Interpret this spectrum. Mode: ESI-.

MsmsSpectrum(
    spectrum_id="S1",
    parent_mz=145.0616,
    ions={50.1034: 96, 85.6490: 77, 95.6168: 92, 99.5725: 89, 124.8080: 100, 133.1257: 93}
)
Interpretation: Composition C5H9N2O3-; not identified further. Another ion of the same compound would help confirm this. Some main peaks are unassigned, so the spectrum may be mixed.
